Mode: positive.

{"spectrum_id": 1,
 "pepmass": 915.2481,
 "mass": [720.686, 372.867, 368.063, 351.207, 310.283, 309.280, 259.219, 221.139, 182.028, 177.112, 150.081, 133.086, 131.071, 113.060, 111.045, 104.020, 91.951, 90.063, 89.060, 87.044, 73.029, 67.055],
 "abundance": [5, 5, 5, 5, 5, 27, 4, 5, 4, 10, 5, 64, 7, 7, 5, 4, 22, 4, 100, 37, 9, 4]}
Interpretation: Low-mass fragments fit 111.045 C6H7O2+, 89.060 C4H9O2+, 87.044 C4H7O2+, 73.029 C3H5O2+. RT 2.6 min. Collision energy 27.5.

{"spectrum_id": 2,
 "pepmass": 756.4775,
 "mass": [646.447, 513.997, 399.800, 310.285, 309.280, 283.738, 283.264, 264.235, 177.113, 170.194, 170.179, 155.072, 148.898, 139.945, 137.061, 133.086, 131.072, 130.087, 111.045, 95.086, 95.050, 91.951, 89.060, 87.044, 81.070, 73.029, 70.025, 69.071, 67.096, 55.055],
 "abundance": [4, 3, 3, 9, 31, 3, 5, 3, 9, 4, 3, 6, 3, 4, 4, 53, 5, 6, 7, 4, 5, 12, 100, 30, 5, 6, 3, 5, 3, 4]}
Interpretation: Tentative formulas, best first: C40H71NO10P+ 0.17. Low-mass fragments fit 155.072 C8H11O3+, 89.060 C4H9O2+, 87.044 C4H7O2+, 73.029 C3H5O2+. The spectrum may be mixed. RT 2.8 min. Collision energy 27.5.

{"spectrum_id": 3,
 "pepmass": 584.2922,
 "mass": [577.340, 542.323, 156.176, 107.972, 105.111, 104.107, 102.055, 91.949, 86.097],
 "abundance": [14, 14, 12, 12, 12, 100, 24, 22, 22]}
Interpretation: Low-mass fragments fit 156.176 C10H22N+, 104.107 C5H14NO+, 102.055 C4H8NO2+, 86.097 C5H12N+. RT 2.6 min. Collision energy 27.5.

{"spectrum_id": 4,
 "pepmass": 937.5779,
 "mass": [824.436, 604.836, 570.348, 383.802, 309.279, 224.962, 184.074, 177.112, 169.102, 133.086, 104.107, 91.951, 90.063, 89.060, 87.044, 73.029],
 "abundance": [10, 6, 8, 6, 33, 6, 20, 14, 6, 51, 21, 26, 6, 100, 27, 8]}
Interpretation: Low-mass fragments fit 169.102 C13H13+, 104.107 C5H14NO+, 89.060 C4H9O2+, 87.044 C4H7O2+, 73.029 C3H5O2+. RT 2.9 min. Collision energy 27.5.

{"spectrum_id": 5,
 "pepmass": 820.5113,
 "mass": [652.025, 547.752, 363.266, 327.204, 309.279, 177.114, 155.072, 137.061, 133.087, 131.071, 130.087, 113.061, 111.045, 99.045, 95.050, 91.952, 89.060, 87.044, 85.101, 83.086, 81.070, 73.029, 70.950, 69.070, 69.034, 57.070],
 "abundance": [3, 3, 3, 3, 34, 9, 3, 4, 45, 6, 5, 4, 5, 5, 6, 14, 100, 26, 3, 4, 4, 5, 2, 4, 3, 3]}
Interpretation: Low-mass fragments fit 89.060 C4H9O2+, 87.044 C4H7O2+. The spectrum may be mixed. RT 3.0 min. Collision energy 27.5.

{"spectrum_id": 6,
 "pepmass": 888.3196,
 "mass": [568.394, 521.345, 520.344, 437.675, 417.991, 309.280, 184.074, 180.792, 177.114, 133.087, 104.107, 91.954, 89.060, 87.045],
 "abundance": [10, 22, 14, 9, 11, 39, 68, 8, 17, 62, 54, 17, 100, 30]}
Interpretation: Low-mass fragments fit 104.107 C5H14NO+, 89.060 C4H9O2+, 87.045 C4H7O2+. RT 2.8 min. Collision energy 27.5.

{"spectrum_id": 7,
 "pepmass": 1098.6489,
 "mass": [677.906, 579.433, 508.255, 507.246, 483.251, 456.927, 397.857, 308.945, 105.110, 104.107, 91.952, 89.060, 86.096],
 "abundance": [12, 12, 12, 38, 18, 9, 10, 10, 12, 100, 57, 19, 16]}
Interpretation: Low-mass fragments fit 104.107 C5H14NO+, 89.060 C4H9O2+, 86.096 C5H12N+. RT 2.6 min. Collision energy 27.5.

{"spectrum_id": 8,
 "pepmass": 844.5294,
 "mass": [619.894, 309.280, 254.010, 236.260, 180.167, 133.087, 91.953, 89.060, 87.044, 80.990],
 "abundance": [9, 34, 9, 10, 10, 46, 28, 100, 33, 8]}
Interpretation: Low-mass fragments fit 89.060 C4H9O2+, 87.044 C4H7O2+. RT 3.0 min. Collision energy 27.5.

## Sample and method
Instrument: Thermo Q Exactive Orbitrap
Run type: pooled QC
This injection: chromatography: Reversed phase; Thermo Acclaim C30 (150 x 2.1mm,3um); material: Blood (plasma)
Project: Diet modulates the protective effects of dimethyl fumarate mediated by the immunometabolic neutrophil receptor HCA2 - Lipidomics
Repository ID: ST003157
